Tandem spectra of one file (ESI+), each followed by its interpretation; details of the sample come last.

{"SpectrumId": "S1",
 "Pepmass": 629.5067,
 "peak_list": [[226.9532, 38], [303.2260, 65, "C18H32NaO2+"], [319.2225, 47], [321.2356, 999, "C18H34NaO3+"], [322.2400, 198], [331.2528, 82], [332.2543, 39], [343.2225, 38], [345.2391, 268], [347.2386, 66], [348.2686, 38], [349.2672, 47, "C20H38NaO3+"], [560.4957, 117], [561.4927, 38], [562.5093, 527], [563.5157, 135], [627.4937, 250], [629.5118, 315, "C38H70NaO5+ (precursor)"]]}
Assignment: Tentative composition C38H70NaO5+. This scan alone may not settle the call. Confidence 0.63. Observed at 9.6 min.

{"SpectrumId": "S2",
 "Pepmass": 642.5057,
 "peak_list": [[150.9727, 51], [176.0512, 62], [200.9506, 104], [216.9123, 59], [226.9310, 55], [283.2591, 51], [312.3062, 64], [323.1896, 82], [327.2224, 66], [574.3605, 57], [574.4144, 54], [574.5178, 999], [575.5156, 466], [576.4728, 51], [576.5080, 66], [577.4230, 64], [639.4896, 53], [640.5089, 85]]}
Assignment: Reads as inorganic or metal-containing ion. This scan alone may not settle the call. Confidence 0.73. Observed at 9.7 min.

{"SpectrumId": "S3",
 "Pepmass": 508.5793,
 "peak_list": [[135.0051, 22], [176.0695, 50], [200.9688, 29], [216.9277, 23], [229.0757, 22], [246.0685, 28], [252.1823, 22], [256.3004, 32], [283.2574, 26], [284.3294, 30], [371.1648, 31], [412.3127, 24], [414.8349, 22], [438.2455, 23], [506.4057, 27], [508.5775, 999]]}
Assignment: Tentative composition C35H74N+. This scan alone may not settle the call. Observed at 9.9 min.

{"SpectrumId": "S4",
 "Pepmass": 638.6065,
 "peak_list": [[158.9617, 101], [200.9506, 46], [212.0347, 40], [216.9149, 136], [226.9469, 271], [230.0339, 48], [267.1360, 41], [283.1947, 58], [283.2635, 999, "C18H35O2+"], [284.2619, 216], [294.9994, 41], [298.0263, 61], [311.2936, 935, "C20H39O2+"], [312.2912, 151, "C19H38NO2+"], [313.2924, 46], [327.2224, 40], [362.9376, 46], [638.5976, 203, "C40H80NO4+ (precursor)"]]}
Assignment: Tentative composition C40H80NO4+. Confidence 0.88. Observed at 10.2 min.

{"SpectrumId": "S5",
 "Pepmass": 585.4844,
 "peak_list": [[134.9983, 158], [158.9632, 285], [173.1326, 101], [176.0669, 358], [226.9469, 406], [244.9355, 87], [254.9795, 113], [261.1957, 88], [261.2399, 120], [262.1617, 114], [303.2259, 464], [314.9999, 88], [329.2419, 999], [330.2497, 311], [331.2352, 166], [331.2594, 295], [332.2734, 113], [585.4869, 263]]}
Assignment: Tentative composition C38H65O4+. This ion alone may not settle the call. Observed at 10.6 min.

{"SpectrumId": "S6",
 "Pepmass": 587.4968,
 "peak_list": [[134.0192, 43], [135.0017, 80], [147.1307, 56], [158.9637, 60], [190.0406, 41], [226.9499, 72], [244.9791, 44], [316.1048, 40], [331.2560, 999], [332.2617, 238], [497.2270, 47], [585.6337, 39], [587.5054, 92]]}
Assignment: Tentative formulas, best first: C33H67N2O6+ (score 0.13, explains 63%). Observed at 11.1 min.

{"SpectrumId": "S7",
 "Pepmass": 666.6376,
 "peak_list": [[134.9873, 48], [158.9627, 129], [177.0591, 28], [226.9512, 215], [256.9125, 38], [256.9403, 30], [284.2697, 42], [311.2218, 46, "C18H31O4+"], [311.2918, 999, "C20H39O2+"], [312.2995, 260], [313.2705, 29], [313.3110, 29], [327.2202, 45], [362.9255, 28], [377.0303, 26], [464.2007, 30], [546.4329, 30], [666.6317, 113, "C42H84NO4+ (precursor)"]]}
Assignment: Tentative composition C42H84NO4+. This scan alone may not settle the call. Confidence 0.70. Observed at 11.8 min.

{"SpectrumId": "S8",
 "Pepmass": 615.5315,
 "peak_list": [[135.0026, 101], [162.0475, 65], [216.9153, 64], [218.0788, 62], [331.2227, 105, "C21H31O3+"], [331.2596, 999, "C22H35O2+"], [332.2623, 165], [343.2108, 57], [364.0016, 53], [612.8906, 60], [613.6354, 54], [615.5319, 172, "C40H71O4+ (precursor)"]]}
Assignment: Tentative composition C40H71O4+. Confidence 0.66. Observed at 12.0 min.

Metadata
Source given for the study: animalia
MS platform: maXis
Preparation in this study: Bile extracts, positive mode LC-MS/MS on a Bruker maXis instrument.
Material: bile
Method: positive mode LC-MS/MS, maXis
Study: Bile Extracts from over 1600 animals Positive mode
